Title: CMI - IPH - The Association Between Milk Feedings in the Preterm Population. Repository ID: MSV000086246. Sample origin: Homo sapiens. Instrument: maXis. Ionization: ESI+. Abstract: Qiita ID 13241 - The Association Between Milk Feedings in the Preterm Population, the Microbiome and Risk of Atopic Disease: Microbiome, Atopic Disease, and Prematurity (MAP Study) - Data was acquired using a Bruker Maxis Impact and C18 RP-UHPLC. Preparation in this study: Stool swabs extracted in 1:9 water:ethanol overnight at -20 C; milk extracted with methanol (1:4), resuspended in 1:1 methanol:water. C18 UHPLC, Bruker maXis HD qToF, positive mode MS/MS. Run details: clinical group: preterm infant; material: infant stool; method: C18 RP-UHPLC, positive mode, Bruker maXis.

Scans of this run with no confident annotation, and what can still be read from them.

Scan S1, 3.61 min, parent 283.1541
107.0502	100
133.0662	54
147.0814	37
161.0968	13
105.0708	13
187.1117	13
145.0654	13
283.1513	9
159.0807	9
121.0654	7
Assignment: Low-mass fragments fit 121.0654 C8H9O+, 107.0502 C7H7O+, 105.0708 C8H9+.

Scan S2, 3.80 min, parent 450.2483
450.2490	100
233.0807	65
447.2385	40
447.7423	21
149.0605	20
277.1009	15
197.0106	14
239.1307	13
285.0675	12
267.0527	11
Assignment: Not annotated.

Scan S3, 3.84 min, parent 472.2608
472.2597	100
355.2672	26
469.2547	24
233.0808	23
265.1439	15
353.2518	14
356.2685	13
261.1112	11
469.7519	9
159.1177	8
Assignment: Low-mass fragments fit 159.1177 C12H15+.

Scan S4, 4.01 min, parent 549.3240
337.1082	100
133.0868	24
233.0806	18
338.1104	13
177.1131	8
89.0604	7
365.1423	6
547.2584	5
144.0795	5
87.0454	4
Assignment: Low-mass fragments fit 133.0868 C6H13O3+, 89.0604 C4H9O2+. Often a marker: 133.0868 (polyethylene glycol unit); isomers are possible.

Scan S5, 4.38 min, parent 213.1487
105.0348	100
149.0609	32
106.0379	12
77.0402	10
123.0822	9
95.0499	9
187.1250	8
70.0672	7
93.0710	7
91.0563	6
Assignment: Best ion formula, uncertain: C12H21O3+. This spectrum alone may not be enough to confirm it.

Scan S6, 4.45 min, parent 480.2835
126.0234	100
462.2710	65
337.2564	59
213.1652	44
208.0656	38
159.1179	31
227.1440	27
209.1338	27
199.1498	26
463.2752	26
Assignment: Mass differences fit H2O to 462.2710. Low-mass fragments fit 159.1179 C12H15+.

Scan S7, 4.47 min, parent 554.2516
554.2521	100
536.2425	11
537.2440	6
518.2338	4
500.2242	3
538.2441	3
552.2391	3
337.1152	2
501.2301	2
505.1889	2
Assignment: Mass differences fit H2O to 536.2425.

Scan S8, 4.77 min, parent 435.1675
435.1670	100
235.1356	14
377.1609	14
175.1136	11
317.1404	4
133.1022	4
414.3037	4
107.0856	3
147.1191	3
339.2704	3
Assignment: Low-mass fragments fit 133.1022 C10H13+, 107.0856 C8H11+.

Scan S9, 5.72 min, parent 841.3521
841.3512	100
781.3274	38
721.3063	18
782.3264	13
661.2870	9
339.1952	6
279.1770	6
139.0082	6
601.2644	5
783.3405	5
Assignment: Mass differences fit C2H4O2 to 781.3274, C6H12O6 to 661.2870.

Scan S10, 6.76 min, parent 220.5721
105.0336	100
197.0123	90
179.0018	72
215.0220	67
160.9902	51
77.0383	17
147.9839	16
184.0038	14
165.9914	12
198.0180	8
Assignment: No annotation.

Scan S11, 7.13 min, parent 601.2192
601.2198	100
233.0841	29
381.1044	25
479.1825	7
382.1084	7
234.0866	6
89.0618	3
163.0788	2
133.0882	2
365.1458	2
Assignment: No annotation.

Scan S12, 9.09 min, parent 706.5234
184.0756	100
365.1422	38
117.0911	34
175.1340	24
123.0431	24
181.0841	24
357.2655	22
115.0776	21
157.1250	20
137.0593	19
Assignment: No annotation.

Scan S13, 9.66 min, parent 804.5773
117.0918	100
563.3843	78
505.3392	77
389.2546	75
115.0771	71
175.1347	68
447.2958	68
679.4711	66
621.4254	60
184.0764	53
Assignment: Low-mass fragments fit 117.0918 C6H13O2+.

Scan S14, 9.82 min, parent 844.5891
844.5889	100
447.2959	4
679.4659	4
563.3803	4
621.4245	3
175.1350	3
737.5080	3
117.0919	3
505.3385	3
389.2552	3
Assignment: Low-mass fragments fit 117.0919 C6H13O2+.

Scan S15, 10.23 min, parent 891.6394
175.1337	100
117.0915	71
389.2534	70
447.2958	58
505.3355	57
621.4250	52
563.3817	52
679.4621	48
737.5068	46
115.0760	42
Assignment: Low-mass fragments fit 117.0915 C6H13O2+, 115.0760 C6H11O2+.

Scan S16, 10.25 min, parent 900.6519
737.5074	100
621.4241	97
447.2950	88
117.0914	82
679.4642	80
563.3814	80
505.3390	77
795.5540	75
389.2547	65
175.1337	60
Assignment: Low-mass fragments fit 117.0914 C6H13O2+.

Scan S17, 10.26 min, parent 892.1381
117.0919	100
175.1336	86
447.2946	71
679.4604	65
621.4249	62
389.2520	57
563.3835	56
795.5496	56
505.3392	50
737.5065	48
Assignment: Low-mass fragments fit 117.0919 C6H13O2+.

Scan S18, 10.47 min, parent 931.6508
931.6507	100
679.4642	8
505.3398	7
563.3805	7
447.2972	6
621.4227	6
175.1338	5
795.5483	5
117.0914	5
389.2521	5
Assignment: Low-mass fragments fit 117.0914 C6H13O2+.
